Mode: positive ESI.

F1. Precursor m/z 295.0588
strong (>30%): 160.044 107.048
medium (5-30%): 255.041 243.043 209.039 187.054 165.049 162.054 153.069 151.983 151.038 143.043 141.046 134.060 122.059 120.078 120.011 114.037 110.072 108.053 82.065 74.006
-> By mass alone: 82.065 C5H8N+. It comes off at 3.0 min.

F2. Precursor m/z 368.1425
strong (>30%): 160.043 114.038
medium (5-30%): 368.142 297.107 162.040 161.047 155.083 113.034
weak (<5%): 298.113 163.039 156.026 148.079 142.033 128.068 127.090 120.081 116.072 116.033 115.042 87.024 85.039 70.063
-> The ion is C14H23N3NaO7+. This ion alone may not settle the call. Some main peaks are unassigned, so the spectrum may be mixed. It comes off at 3.3 min.

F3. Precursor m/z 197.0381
strong (>30%): 180.035 [C8H8N2OS+•] 179.028 [C8H7N2OS+ (loss of H2O)] 165.011 [C7H5N2OS+ (loss of CH4O)] 152.017 [C7H6NOS+ (loss of CH3NO)]
medium (5-30%): 197.037 [C8H9N2O2S+ (precursor)] 181.008 153.013 137.017 [C6H5N2S+ (loss of C2H4O2)] 133.041
weak (<5%): 182.008 180.002 167.007 166.015 164.005 154.011 136.991 136.010 120.044 107.051
-> Likely formula C8H8N2O2S ([M+H]+, ion C8H9N2O2S+). Estimated probability 0.89. It comes off at 3.3 min.

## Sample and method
Species: Acinonyx jubatus
Mass spectrometer: maXis
Study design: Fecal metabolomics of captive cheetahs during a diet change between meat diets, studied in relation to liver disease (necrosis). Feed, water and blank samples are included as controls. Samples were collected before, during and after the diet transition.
Health: healthy
Material: feces
Treatment: original diet (Special Beef)
Method: C18 positive ESI maXis
Project: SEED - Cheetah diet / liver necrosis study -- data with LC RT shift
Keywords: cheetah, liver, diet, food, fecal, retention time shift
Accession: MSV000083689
